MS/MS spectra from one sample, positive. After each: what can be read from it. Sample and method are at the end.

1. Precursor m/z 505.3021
86.0961 5 C5H12N+
136.0753 20 C8H10NO+
226.1183 2
229.1548 100 C11H21N2O3+
230.1140 12
230.1575 9
249.1595 11 C14H21N2O2+
277.1545 3
Assignment: Likely formula C26H40N4O6 ([M+H]+, ion C26H41N4O6+). tR 2.6 min.

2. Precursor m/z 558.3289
171.1496 3
199.1444 3
263.1391 18 C14H19N2O3+
264.1422 3
296.1968 2
360.1922 100 C19H26N3O4+ (C10H18N2O2 lost)
361.1949 22
362.1976 3
Assignment: Likely CC(C)C(N)C(=O)NC(C(=O)N1CCCC1C(=O)N1CCCC1C(=O)NC(Cc1ccccc1)C(=O)O)C(C)C or a close isomer (C29H43N5O6, [M+H]+). Likely class: Polypeptides. tR 2.6 min.
Candidates for C29H43N5O6 [M+H]+, with the chance of each: CC(C)C(N)C(=O)NC(C(=O)N1CCCC1C(=O)N1CCCC1C(=O)NC(Cc1ccccc1)C(=O)O)C(C)C 0.78 | other 0.22

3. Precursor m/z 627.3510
120.0802 7 C8H10N+
127.0862 12 C6H11N2O+
155.0815 22 C7H11N2O2+
156.0833 2
183.1490 3
217.1338 16 C13H17N2O+
218.1359 3
229.1547 49 C11H21N2O3+
230.1584 6
245.1285 8 C14H17N2O2+
286.1768 18
337.2233 2
383.2290 100
384.2324 22
399.2033 6 C21H27N4O4+
527.7997 4
530.2980 5 C27H40N5O6+ (C5H7NO lost)
627.3505 95 C32H47N6O7+ (precursor)
Assignment: Likely Isoleucine, L-prolyl-phenylalanyl-prolylglycyl-prolyl-, CCC(C)C(NC(=O)C1CCCN1C(=O)CNC(=O)C1CCCN1C(=O)C(Cc1ccccc1)NC(=O)C1CCCN1)C(=O)O or a close isomer (C32H46N6O7, [M+H]+). Likely class: Polypeptides. tR 2.6 min.
Candidates for C32H46N6O7 [M+H]+, with the chance of each: Isoleucine, L-prolyl-phenylalanyl-prolylglycyl-prolyl-, CCC(C)C(NC(=O)C1CCCN1C(=O)CNC(=O)C1CCCN1C(=O)C(Cc1ccccc1)NC(=O)C1CCCN1)C(=O)O 0.71 | CC(C)CC(NC(=O)C1CCCN1C(=O)CNC(=O)C1CCCN1C(=O)C(Cc1ccccc1)NC(=O)C1CCCN1)C(=O)O (in silico) 0.03 | other 0.26

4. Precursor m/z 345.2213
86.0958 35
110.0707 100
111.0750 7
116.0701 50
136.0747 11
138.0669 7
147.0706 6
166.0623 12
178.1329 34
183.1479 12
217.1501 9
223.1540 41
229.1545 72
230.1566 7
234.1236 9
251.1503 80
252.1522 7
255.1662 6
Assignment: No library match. Formula: undetermined. Fragments with one fitting formula: 116.0701 C5H10NO2+, 86.0958 C5H12N+. Commonly read as 86.0958 (leucine or isoleucine immonium), though other structures fit. tR 2.7 min.

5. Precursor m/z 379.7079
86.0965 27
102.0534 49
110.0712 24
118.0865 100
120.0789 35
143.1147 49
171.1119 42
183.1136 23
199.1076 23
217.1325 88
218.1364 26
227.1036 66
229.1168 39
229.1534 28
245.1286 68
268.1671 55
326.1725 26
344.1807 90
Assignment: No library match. Formula: undetermined. Fragments with one fitting formula: 118.0865 C5H12NO2+, 102.0534 C4H8NO2+, 86.0965 C5H12N+. Commonly read as 86.0965 (leucine or isoleucine immonium), though other structures fit. tR 2.7 min.

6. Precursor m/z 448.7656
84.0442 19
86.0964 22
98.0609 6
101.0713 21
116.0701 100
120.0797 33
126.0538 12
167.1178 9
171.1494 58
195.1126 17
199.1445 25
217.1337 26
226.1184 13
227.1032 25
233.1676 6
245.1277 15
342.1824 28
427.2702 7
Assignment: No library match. Formula: undetermined. Fragments with one fitting formula: 171.1494 C9H19N2O+, 116.0701 C5H10NO2+, 101.0713 C4H9N2O+, 98.0609 C5H8NO+, 86.0964 C5H12N+, 84.0442 C4H6NO+. Commonly read as 86.0964 (leucine or isoleucine immonium), 84.0442 (glutamate or glutamine fragment), though other structures fit. tR 2.7 min.

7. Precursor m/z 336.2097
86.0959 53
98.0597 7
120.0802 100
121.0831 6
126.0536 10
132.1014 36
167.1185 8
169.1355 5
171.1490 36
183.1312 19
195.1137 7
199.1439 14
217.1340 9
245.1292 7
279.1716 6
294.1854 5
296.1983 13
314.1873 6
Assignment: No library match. Formula: undetermined. Fragments with one fitting formula: 167.1185 C9H15N2O+, 120.0802 C8H10N+, 86.0959 C5H12N+. Commonly read as 120.0802 (phenylalanine immonium), 86.0959 (leucine or isoleucine immonium), though other structures fit. tR 2.8 min.

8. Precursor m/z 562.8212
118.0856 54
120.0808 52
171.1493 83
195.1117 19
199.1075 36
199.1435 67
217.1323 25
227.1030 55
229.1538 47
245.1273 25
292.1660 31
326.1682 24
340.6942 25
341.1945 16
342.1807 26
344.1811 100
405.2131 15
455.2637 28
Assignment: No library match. Formula: undetermined. Fragments with one fitting formula: 120.0808 C8H10N+, 118.0856 C5H12NO2+. Commonly read as 120.0808 (phenylalanine immonium), though other structures fit. tR 2.8 min.

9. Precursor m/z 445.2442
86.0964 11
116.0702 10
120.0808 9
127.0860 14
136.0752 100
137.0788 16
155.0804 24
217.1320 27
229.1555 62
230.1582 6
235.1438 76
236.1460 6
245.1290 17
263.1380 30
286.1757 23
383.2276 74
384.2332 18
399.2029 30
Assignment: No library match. Candidate ion formulas, none certain: C23H33N4O5+ (score 0.11, explains 98%). Precursor loses C2H6O to 399.2029. Fragments with one fitting formula: 120.0808 C8H10N+, 116.0702 C5H10NO2+, 86.0964 C5H12N+. tR 2.8 min.

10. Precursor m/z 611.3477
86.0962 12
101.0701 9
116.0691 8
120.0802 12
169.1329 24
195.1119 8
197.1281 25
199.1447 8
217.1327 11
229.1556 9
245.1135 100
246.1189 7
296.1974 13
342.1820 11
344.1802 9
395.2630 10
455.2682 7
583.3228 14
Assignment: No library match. Formula: undetermined. Fragments with one fitting formula: 120.0802 C8H10N+, 116.0691 C5H10NO2+, 101.0701 C4H9N2O+, 86.0962 C5H12N+. tR 2.8 min.

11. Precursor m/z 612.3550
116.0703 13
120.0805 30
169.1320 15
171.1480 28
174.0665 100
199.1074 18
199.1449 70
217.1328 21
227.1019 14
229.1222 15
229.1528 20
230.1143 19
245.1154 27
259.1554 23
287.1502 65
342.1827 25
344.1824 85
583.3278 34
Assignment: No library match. Formula: undetermined. Fragments with one fitting formula: 120.0805 C8H10N+, 116.0703 C5H10NO2+. Commonly read as 120.0805 (phenylalanine immonium), though other structures fit. tR 2.8 min.

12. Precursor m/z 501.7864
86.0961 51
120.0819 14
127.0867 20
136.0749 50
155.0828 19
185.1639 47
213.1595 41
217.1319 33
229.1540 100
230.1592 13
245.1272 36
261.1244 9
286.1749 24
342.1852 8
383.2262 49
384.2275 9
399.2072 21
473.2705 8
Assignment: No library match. Formula: undetermined. Fragments with one fitting formula: 86.0961 C5H12N+. Commonly read as 86.0961 (leucine or isoleucine immonium), though other structures fit. tR 2.8 min.

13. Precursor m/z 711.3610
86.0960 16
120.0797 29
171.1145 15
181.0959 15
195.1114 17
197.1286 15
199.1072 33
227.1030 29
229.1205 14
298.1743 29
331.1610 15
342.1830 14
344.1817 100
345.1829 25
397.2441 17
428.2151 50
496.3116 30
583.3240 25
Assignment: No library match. Formula: undetermined. Fragments with one fitting formula: 86.0960 C5H12N+. Commonly read as 86.0960 (leucine or isoleucine immonium), though other structures fit. tR 2.8 min.

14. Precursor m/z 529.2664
86.0951 2
120.0797 3
130.0651 51 C9H8N+
131.0684 10
158.0602 6 C10H8NO+
227.1175 87 C14H15N2O+
228.1200 11
229.1533 28 C11H21N2O3+
230.1581 3
255.1126 100 C15H15N2O2+
256.1184 18
257.1042 2
283.1088 62
284.1096 11
380.1584 14 C21H22N3O4+ (C6H15NO3 lost)
381.1594 3
478.7501 3
526.2545 2
Assignment: Best ion formula, uncertain: C27H37N4O7+. This ion alone may not settle the call. tR 3.0 min.

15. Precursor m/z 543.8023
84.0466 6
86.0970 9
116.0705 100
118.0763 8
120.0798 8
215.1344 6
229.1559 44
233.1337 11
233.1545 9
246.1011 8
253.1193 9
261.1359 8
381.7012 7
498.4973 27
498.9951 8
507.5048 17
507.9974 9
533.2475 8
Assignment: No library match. Formula: undetermined. Fragments with one fitting formula: 116.0705 C5H10NO2+, 86.0970 C5H12N+. tR 3.1 min.

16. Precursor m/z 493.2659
120.0832 14
124.0736 13 C5H8N4+•
138.0499 23
194.1192 52
195.1430 13
215.1363 26
223.1435 85 C12H19N2O2+
229.1555 10 C11H21N2O3+
234.1147 12 C16H14N2+•
251.1442 15 C18H19O+
269.1526 14 C18H21O2+
279.1333 100 C14H19N2O4+
296.0853 12 C12H14N3O6+ (C12H23NO lost)
304.1888 10 C18H26NO3+ (C6H11N3O4 lost)
348.1944 27 C23H26NO2+ (CH11N3O5 lost)
376.2226 10 C20H30N3O4+ (C4H7NO3 lost)
487.2480 11
493.2612 11 C24H37N4O7+ (precursor)
Assignment: Likely formula C24H36N4O7 ([M+H]+, ion C24H37N4O7+). A better scan would help confirm this. tR 3.1 min.

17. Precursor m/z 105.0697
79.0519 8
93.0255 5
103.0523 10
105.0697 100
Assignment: The ion is C8H9+. A better scan would help confirm this. tR 3.1 min.

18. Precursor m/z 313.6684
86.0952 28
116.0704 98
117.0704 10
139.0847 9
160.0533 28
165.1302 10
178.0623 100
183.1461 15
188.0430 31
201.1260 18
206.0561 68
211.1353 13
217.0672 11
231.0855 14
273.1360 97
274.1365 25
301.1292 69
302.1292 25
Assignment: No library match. Formula: undetermined. Fragments with one fitting formula: 86.0952 C5H12N+. Commonly read as 86.0952 (leucine or isoleucine immonium), though other structures fit. tR 3.1 min.

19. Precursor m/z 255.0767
119.0375 6
125.0614 6
127.0611 6
153.0553 6
154.0658 15 C11H8N+ (C3H3NO3 lost)
155.0616 8
164.0477 8
165.0556 5
181.0742 39 C12H9N2+ (C2H2O3 lost)
182.0836 7
195.9878 7
197.0833 5
209.0708 20 C13H9N2O+ (CH2O2 lost)
227.0806 89 C13H11N2O2+ (CO lost)
237.0645 14 C14H9N2O2+ (H2O lost)
238.0624 8
239.1284 6
255.0770 100 C14H11N2O3+ (precursor)
Assignment: Likely formula C14H10N2O3 ([M+H]+, ion C14H11N2O3+). tR 3.1 min.

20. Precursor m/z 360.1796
103.0438 9
128.0635 8
155.0729 13 C11H9N+•
168.0813 13 C12H10N+ (C8H16O5 lost)
170.0948 8 C12H12N+ (C8H14O5 lost)
185.0852 6
205.1228 6 C13H17O2+ (C7H9NO3 lost)
212.1388 7
214.0870 15 C13H12NO2+ (C7H14O3 lost)
254.1605 8
258.1498 12 C16H20NO2+ (C4H6O3 lost)
270.1507 47
282.1458 32 C15H22O5+•
300.1591 74 C18H22NO3+ (C2H4O2 lost)
314.1706 15
324.1506 15
342.1625 10
360.1799 100 C20H26NO5+ (precursor)
Assignment: Best ion formula, uncertain: C20H26NO5+. tR 3.2 min.

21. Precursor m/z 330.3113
113.1077 7 C6H13N2+
149.1299 7
167.0758 9
170.9593 9
183.1724 7
188.0698 9
189.0870 11
199.0605 7
226.9903 8
228.1080 9
240.2325 92 C15H30NO+ (C3H10N2O lost)
241.2364 21
250.9713 7
255.1162 9
268.1045 7
312.1324 7
313.2846 10 C18H37N2O2+ (NH3 lost)
330.3127 100 C18H40N3O2+ (precursor)
Assignment: Best ion formula, uncertain: C18H40N3O2+. tR 3.2 min.

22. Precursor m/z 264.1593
99.0790 13 C6H11O+ (C9H11NO2 lost)
103.0597 4
114.9324 3
118.0586 4
120.0808 100 C8H10N+ (C7H12O3 lost)
121.0826 12
123.0849 3
130.9969 3
149.0580 4
166.0519 3
166.0855 64 C9H12NO2+ (C6H10O lost)
167.0907 9
182.0526 3
205.1292 3
207.1329 4
241.1851 5
249.1815 3
251.1234 3
Assignment: Likely formula C15H21NO3 ([M+H]+, ion C15H22NO3+). Likely class: Carboxylic acids and derivatives. A better scan would help confirm this. tR 3.2 min.
Candidates for C15H21NO3 [M+H]+, with the chance of each: Phe-C6:0, CCCCCC(=O)NC(Cc1ccccc1)C(=O)O 0.19 | 2-(4-methylpentanoylamino)-3-phenylpropanoic acid, CC(C)CCC(=O)NC(Cc1ccccc1)C(=O)O 0.12 | other 0.69

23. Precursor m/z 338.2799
97.0738 2
116.0727 2
125.1063 4 C7H13N2+
137.0669 1
142.0855 3 C7H12NO2+ (C12H24N2 lost)
153.1269 5 C10H17O+ (C9H19N3O lost)
154.1330 8 C8H16N3+ (C11H20O2 lost)
166.1347 3
167.1393 2
202.1009 1
207.0753 1
226.1550 31 C11H20N3O2+ (C8H16 lost)
227.1595 4
228.1991 2
254.1866 1 C13H24N3O2+ (C6H12 lost)
277.0593 2
321.0806 2
338.2797 100 C19H36N3O2+ (precursor)
Assignment: Best ion formula, uncertain: C19H36N3O2+. tR 3.2 min.

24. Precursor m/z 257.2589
85.0623 3
85.0991 3
97.1026 4
105.0902 3
115.0354 3
123.1199 4
153.0358 5
166.9985 4
183.1680 5
183.1988 3
193.1219 3
197.1277 4
200.0864 4
240.1809 6
240.2329 100 C15H30NO+ (NH3 lost)
241.2355 19
242.2361 4
257.2570 23 C15H33N2O+ (precursor)
Assignment: Likely formula C15H32N2O ([M+H]+, ion C15H33N2O+). A better scan would help confirm this. tR 3.3 min.
Candidates for C15H32N2O [M+H]+, with the chance of each: N-(3-aminopropyl)dodecanamide, CCCCCCCCCCCC(=O)NCCCN 0.12 | N-(2-aminoethyl)tridecanamide, CCCCCCCCCCCCC(=O)NCCN 0.05 | other 0.83

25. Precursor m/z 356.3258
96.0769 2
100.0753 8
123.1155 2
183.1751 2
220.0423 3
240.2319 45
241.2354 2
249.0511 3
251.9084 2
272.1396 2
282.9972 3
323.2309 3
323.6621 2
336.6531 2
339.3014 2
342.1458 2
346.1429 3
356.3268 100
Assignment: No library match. Candidate ion formulas, none certain: C20H42N3O2+ (score 0.69, explains 38%). The first would be C20H41N3O2 as [M+H]+. Assuming C20H42N3O2+: fragment formulas: 339.3014 C20H39N2O2+, 240.2319 C15H30NO+, 183.1751 C12H23O+, 123.1155 C9H15+, 100.0753 C5H10NO+. tR 3.3 min.

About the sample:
Species named by the depositors: Homo sapiens
Acquired on: maXis
Preparation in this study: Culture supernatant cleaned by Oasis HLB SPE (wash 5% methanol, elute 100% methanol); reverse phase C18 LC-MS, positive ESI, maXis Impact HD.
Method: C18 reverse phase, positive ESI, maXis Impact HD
Setting: anaerobic
Strain: Fusobacterium nucleatum CTI-03
Material: culture supernatant
Extract: SPE, 100% methanol elution
Medium: tryptic soy broth
Data set: HMP cultures full set
Tags: bacteria, cultures, gut
Accession: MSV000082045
